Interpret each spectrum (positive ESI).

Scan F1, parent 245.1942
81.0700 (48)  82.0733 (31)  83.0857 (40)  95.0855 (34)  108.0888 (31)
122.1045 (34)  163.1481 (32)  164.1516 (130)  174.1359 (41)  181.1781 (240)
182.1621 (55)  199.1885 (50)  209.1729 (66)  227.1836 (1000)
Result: Best ion formula, uncertain: C13H26NO3+. What was isolated is the M+1 isotope of that ion. Elutes at 3.7 min.

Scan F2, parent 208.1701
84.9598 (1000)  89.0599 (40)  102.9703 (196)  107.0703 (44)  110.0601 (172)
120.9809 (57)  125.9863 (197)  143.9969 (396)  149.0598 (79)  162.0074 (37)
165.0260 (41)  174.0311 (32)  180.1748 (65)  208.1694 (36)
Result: Best ion formula, uncertain: C13H22NO+. Another ion of the same compound would help confirm this. Much of the strong signal is not assigned to this ion. Elutes at 3.8 min.

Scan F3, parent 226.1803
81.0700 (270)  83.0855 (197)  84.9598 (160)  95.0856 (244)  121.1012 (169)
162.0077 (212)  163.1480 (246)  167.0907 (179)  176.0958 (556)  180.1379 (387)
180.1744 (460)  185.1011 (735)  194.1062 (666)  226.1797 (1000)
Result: Best ion formula, uncertain: C13H24NO2+. Elutes at 3.8 min.

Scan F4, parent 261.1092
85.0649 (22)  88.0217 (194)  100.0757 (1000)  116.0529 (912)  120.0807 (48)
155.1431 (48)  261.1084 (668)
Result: Composition C13H18NaO4+; not identified further. Another ion of the same compound would help confirm this. Much of the strong signal is not assigned to this ion. Elutes at 3.8 min.

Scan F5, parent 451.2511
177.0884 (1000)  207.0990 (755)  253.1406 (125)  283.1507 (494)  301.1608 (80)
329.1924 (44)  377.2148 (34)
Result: No confident formula. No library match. Elutes at 3.8 min.

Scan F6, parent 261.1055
81.0701 (35)  88.0215 (203)(C3H6NS+ loss of C11H11NO)  100.0757 (968)(C5H10NO+ loss of C9H7NS)  109.1015 (33)  112.0757 (495)(C6H10NO+ loss of C8H7NS)
116.0529 (1000)(C5H10NS+ loss of C9H7NO)  120.0808 (136)(C8H10N+ loss of C6H7NOS)  123.0808 (49)(C8H11O+ loss of C6H6N2S)  136.0764 (44)(C8H10NO+ loss of C6H7NS)  151.0759 (106)
155.1427 (34)  172.0964 (33)  243.1366 (40)  261.1048 (618)(C14H17N2OS+ (precursor))
Result: Best ion formula, uncertain: C14H17N2OS+. Estimated probability 0.63. Elutes at 3.8 min.

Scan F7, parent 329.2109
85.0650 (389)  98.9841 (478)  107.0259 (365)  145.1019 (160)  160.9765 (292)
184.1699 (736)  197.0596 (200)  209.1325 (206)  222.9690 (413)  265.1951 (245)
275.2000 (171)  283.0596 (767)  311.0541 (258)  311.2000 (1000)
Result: Composition C21H29O3+; not identified further. Much of the strong signal is not assigned to this ion. Elutes at 3.9 min.

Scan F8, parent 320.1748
91.0543 (258)(C7H7+)  115.0751 (39)  183.0922 (19)(C12H11N2+ loss of C8H11NO)  224.1184 (238)(C14H14N3+ loss of C6H8O)  228.2320 (168)
249.1257 (24)  250.1338 (62)(C16H16N3+ loss of C4H6O)  260.1176 (20)(C17H14N3+ loss of C3H8O)  274.1883 (34)  276.1125 (131)(C17H14N3O+ loss of C3H8)
277.1202 (48)(C17H15N3O+•)  287.1412 (19)  302.1639 (45)(C20H20N3+ loss of H2O)  320.1754 (1000)(C20H22N3O+ (precursor))
Result: Best ion formula, uncertain: C20H22N3O+. Estimated probability 0.60. Elutes at 3.9 min.

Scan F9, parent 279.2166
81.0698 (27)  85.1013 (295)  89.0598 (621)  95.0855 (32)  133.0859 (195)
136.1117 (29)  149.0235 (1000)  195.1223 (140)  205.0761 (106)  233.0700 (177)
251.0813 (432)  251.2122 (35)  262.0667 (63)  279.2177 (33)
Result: Best ion formula, uncertain: C14H31O5+. Elutes at 3.9 min.

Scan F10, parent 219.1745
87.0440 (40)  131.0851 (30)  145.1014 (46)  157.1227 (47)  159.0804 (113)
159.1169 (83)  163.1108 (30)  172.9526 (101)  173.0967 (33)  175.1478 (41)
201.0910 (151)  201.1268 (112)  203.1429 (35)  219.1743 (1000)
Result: Precursor loses C4H8 to 163.1108. Low-mass fragments fit 159.1169 C12H15+, 145.1014 C11H13+, 131.0851 C10H11+. No confident formula. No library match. Elutes at 3.9 min.

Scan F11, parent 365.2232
106.0649 (17)  208.0990 (57)(C14H12N2+•)  213.0958 (15)  221.1076 (309)(C15H13N2+ loss of C8H16O2)  227.1121 (14)
277.1698 (40)(C19H21N2+ loss of C4H8O2)  287.1540 (43)(C20H19N2+ loss of C3H10O2)  297.1033 (14)  303.1638 (15)  305.1645 (252)(C20H21N2O+ loss of C3H8O)
309.1946 (16)  322.1674 (496)(C20H22N2O2+•)  323.1751 (495)(C20H23N2O2+ loss of C3H6)  365.2230 (1000)(C23H29N2O2+ (precursor))
Result: Best ion formula, uncertain: C23H29N2O2+. Estimated probability 0.69. Elutes at 4.0 min.
Chance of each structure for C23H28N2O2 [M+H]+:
  0.05 5-(4-butoxyphenyl)-1-methyl-3-phenyl-4-propoxypyrazole, CCCCOc1ccc(-c2c(OCCC)c(-c3ccccc3)nn2C)cc1
  0.03 1-(7-nitro-9,9-dipropylfluoren-2-yl)pyrrolidine, CCCC1(CCC)c2cc(N3CCCC3)ccc2-c2ccc([N+](=O)[O-])cc21
  0.03 3-(4-butoxyphenyl)-1-methyl-5-phenyl-4-propoxypyrazole, CCCCOc1ccc(-c2nn(C)c(-c3ccccc3)c2OCCC)cc1
  0.89 other

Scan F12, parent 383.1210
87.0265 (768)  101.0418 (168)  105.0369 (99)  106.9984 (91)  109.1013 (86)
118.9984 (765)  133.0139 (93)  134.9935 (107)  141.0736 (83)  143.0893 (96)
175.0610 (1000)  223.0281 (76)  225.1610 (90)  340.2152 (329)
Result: Low-mass fragments fit 109.1013 C8H13+. Formula candidates: C16H23N4O3S2+ 0.10. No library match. Elutes at 4.0 min.

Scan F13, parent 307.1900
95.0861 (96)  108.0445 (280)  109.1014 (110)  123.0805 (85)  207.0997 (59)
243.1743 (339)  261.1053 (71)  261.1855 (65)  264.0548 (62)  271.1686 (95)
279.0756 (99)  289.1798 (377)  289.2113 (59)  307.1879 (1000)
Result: Precursor loses H2O to 289.1798, 2 H2O to 271.1686, CH2O2 to 261.1855, CH2O2 + H2O to 243.1743. Low-mass fragments fit 109.1014 C8H13+, 95.0861 C7H11+. No confident formula. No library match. Elutes at 4.0 min.

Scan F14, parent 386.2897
81.0701 (99)(C6H9+)  86.0965 (124)(C5H12N+)  88.0758 (1000)(C4H10NO+)  95.0857 (24)  114.0914 (99)(C6H12NO+)
123.1168 (291)(C9H15+)  170.1541 (298)(C10H20NO+)  212.0661 (21)  229.0676 (132)  343.1299 (25)
345.2036 (83)  386.2924 (252)(C21H40NO5+ (precursor))
Result: [M+H]+ of C21H39NO5; a weak lead is COC(=O)CCCCCCCCC(=O)OC1CC(C)(C)N(OC)C(C)(C)C1 or something close to it. Class: Fatty Acyls. Estimated probability 0.52. Elutes at 4.0 min.

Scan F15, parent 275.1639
81.0701 (88)(C6H9+ loss of C11H14O3)  95.0856 (107)(C7H11+ loss of C10H12O3)  100.0756 (53)  107.0493 (89)(C7H7O+ loss of C10H16O2)  109.1012 (46)(C8H13+ loss of C9H10O3)
119.0856 (86)(C9H11+ loss of C8H12O3)  147.0802 (178)(C10H11O+ loss of C7H12O2)  173.0962 (45)(C12H13O+ loss of C5H10O2)  213.0694 (114)  215.1429 (112)(C15H19O+ loss of C2H4O2)
229.1597 (189)(C16H21O+ loss of CH2O2)  230.0720 (239)  257.1532 (171)(C17H21O2+ loss of H2O)  275.1640 (1000)(C17H23O3+ (precursor))
Result: Composition C17H23O3+; not identified further. Estimated probability 1.00. Elutes at 4.0 min.

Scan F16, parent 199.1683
81.0701 (394)(C6H9+ loss of C6H14O2)  83.0857 (486)(C6H11+ loss of C6H12O2)  93.0699 (265)(C7H9+ loss of C5H14O2)  95.0857 (254)(C7H11+ loss of C5H12O2)  97.0651 (200)(C6H9O+ loss of C6H14O)
97.1013 (383)(C7H13+ loss of C5H10O2)  107.0855 (448)(C8H11+ loss of C4H12O2)  111.0805 (182)(C7H11O+ loss of C5H12O)  111.1169 (170)(C8H15+ loss of C4H8O2)  121.1013 (362)(C9H13+ loss of C3H10O2)
125.0027 (185)  158.1541 (1000)  163.1484 (654)(C12H19+ loss of 2 H2O)  181.1588 (284)(C12H21O+ loss of H2O)
Result: C12H23O2+; most likely C12H22O2 as [M+H]+. No structure assigned. Estimated probability 0.79. Elutes at 4.1 min.

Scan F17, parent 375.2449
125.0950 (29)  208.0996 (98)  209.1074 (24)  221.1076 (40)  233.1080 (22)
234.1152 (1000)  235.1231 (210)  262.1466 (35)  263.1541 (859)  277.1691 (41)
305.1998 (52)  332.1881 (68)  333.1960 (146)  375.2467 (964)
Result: Formula candidates: C25H31N2O+ 0.32. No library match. Elutes at 4.1 min.

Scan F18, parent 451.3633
77.0140 (65)  103.1366 (59)  145.1224 (1000)(C8H17O2+)  250.7378 (63)  269.1203 (65)
395.1685 (109)  447.3490 (435)
Result: Best ion formula, uncertain: C24H51O7+. Estimated probability 0.73. Elutes at 4.1 min.
Chance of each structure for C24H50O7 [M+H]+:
  0.14 OCCCCOCCCCOCCCCOCCCCOCCCCOCCCCO
  0.86 other

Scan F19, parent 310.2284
87.0805 (9)  100.0759 (49)  194.0963 (28)(C14H12N+ loss of C6H16N2)  195.0915 (10)  238.1339 (336)(C15H16N3+ loss of C5H12)
267.1728 (264)(C17H21N3+•)  268.1809 (88)(C17H22N3+ loss of C3H6)  269.0825 (9)  287.0942 (12)  310.2275 (1000)(C20H28N3+ (precursor))
Result: Best ion formula, uncertain: C20H28N3+. Estimated probability 0.64. Elutes at 4.1 min.
Chance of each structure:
  0.17 CCCN(CCC)c1ccc(N=C2C=CC(=[N+](C)C)C=C2)cc1 as [M]+
  0.11 CCc1cn(CC)c2c(-c3c(C)nn(C(C)C)c3C)cccc12 as [M+H]+
  0.08 Cc1cc(C(C)C)ncc1N1c2ccccc2N(C(C)C)C1C as [M+H]+
  0.64 other

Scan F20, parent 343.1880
83.0857 (236)(C6H11+)  98.9843 (282)(H4O4P+)  101.0964 (141)(C6H13O+)  105.0336 (104)(C7H5O+)  143.0107 (289)(C2H8O5P+)
163.0756 (116)(C10H11O2+ loss of C4H21O5P)  198.1856 (97)  199.0731 (92)(C6H16O5P+ loss of C8H16O2)  243.0991 (483)(C8H20O6P+ loss of C6H12O)  256.0867 (135)
279.0916 (141)  300.1267 (419)  325.2140 (579)  343.1882 (1000)(C14H32O7P+ (precursor))
Result: C14H32O7P+; most likely C14H31O7P as [M+H]+. No structure assigned. Estimated probability 0.75. Elutes at 4.1 min.
Chance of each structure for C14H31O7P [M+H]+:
  0.38 bis(2-butoxyethyl) 2-hydroxyethyl phosphate, CCCCOCCOP(=O)(OCCO)OCCOCCCC
  0.13 2-butoxyethyl bis(2-ethoxyethyl) phosphate, CCCCOCCOP(=O)(OCCOCC)OCCOCC
  0.49 other

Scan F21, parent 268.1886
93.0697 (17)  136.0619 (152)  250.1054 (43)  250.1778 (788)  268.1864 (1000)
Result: Precursor loses H2O to 250.1778. Formula candidates: C13H27NNaO3+ 0.09. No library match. Elutes at 4.1 min.

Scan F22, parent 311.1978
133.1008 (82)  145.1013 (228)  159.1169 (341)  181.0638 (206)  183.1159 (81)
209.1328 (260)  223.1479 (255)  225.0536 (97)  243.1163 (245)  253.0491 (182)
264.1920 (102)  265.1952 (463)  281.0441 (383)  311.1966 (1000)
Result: Best ion formula, uncertain: C16H27N2O4+. The call may need more than this one scan. Elutes at 4.1 min.

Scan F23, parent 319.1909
95.0856 (146)(C7H11+)  109.1011 (183)(C8H13+)  211.1491 (134)(C16H19+ loss of C3H8O4)  227.1790 (236)(C17H23+ loss of C2H4O4)  231.9957 (318)
245.1900 (198)(C17H25O+ loss of C2H2O3)  250.0057 (222)  255.1745 (382)(C18H23O+ loss of CH2O2 + H2O)  273.1847 (652)(C18H25O2+ loss of CH2O2)  273.2204 (171)
291.1948 (146)(C18H27O3+ loss of CO)  301.1801 (197)(C19H25O3+ loss of H2O)  301.2161 (274)  319.1900 (1000)(C19H27O4+ (precursor))
Result: C19H27O4+; most likely C19H26O4 as [M+H]+. No structure assigned. A better scan would help confirm this. Estimated probability 0.75. Elutes at 4.2 min.

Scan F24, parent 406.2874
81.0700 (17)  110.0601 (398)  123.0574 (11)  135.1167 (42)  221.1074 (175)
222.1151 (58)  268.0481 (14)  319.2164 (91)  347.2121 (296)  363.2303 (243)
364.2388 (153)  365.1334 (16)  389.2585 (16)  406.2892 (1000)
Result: Precursor loses C3H6 to 364.2388. Formula candidates: C26H36N3O+ 0.56. Top candidate: [M+H]+ of C26H35N3O. Assuming C26H36N3O+: main product ions: 364.2388 C23H30N3O+, 347.2121 C23H27N2O+, 319.2164 C22H27N2+, 221.1074 C15H13N2+, 135.1167 C10H15+, 110.0601 C6H8NO+, 81.0700 C6H9+. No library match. Elutes at 4.2 min.

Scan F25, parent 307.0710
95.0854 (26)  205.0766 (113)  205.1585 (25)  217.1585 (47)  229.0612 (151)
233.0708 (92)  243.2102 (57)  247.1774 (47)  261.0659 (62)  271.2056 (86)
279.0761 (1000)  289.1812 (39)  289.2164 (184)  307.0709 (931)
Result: Precursor loses CO to 279.0761. Formula candidates: C17H11N2O4+ 0.74; C9H15N4O6S+ 0.11. Top candidate: [M+H]+ of C17H10N2O4. Assuming C17H11N2O4+: peaks explained: 279.0761 C16H11N2O3+, 261.0659 C16H9N2O2+, 233.0708 C15H9N2O+, 205.0766 C14H9N2+. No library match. Elutes at 4.3 min.

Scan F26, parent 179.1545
81.0702 (15)(C6H9+ loss of C5H10N2)  91.0544 (9)  95.0856 (14)(C7H11+ loss of C4H8N2)  105.0335 (12)  105.0697 (8)
109.1013 (12)  119.0490 (17)  120.0526 (30)  122.0839 (39)(C7H10N2+•)  123.0917 (326)(C7H11N2+ loss of C4H8)
123.1165 (8)  137.1070 (8)  161.1324 (12)  179.1543 (1000)(C11H19N2+ (precursor))
Result: C11H19N2+; most likely C11H18N2 as [M+H]+. No structure assigned. Class: Diazines. Estimated probability 0.89. Elutes at 4.3 min.
Chance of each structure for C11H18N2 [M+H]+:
  0.10 Cc1cnc(C)c(CCC(C)C)n1
  0.05 2,5-Dimethyl-3-(2-methylbutyl)pyrazine, CCC(C)Cc1nc(C)cnc1C
  0.85 other

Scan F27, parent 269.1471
81.0701 (241)(C6H9+ loss of C5H13N2NaO4)  95.0856 (304)(C7H11+ loss of C4H11N2NaO4)  107.0855 (88)(C8H11+ loss of C3H11N2NaO4)  109.1013 (188)(C8H13+ loss of C3H9N2NaO4)  121.0648 (256)(C8H9O+ loss of C3H13N2NaO3)
121.1012 (185)(C9H13+ loss of C2H9N2NaO4)  131.0492 (424)(C9H7O+ loss of C2H15N2NaO3)  133.1011 (87)(C10H13+ loss of CH9N2NaO4)  139.1120 (91)(C9H15O+ loss of C2H7N2NaO3)  147.1170 (122)(C11H15+ loss of H7N2NaO4)
215.1798 (161)  233.1898 (168)  251.2006 (564)  269.1473 (1000)(C11H22N2NaO4+ (precursor))
Result: Best ion formula, uncertain: C11H22N2NaO4+. Another ion of the same compound would help confirm this. Estimated probability 0.88. Elutes at 4.3 min.

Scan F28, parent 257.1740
81.0702 (141)(C6H9+ loss of C8H16O4)  95.0856 (253)(C7H11+ loss of C7H14O4)  109.1013 (159)(C8H13+ loss of C6H12O4)  111.0441 (136)(C6H7O2+ loss of C8H18O2)  119.0855 (194)(C9H11+ loss of C5H14O4)
121.1015 (120)(C9H13+ loss of C5H12O4)  129.0549 (104)(C6H9O3+ loss of C8H16O)  137.0965 (158)(C9H13O+ loss of C5H12O3)  175.1481 (411)(C13H19+ loss of CH6O4)  185.1328 (111)(C14H17+ loss of H8O4)
193.1589 (220)(C13H21O+ loss of CH2O2 + H2O)  203.1434 (133)(C14H19O+ loss of 3 H2O)  221.1531 (219)(C14H21O2+ loss of 2 H2O)  257.1747 (1000)(C14H25O4+ (precursor))
Result: Tentatively the lipid FA 14:2;O2 (C14H24O4, [M+H]+). Estimated probability 0.65. Elutes at 4.3 min.

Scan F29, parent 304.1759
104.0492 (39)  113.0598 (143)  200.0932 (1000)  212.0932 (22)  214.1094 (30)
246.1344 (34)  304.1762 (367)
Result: No confident formula. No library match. Elutes at 4.3 min.

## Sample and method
Sample origin: Amycolatopsis
Instrument: Q-Exactive
Study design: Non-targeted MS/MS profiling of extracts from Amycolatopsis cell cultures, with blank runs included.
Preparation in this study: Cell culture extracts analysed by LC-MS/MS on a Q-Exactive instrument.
Method: Q-Exactive LC-MS/MS
Material: cell culture extract
Study: Amycolatopsis Extracts
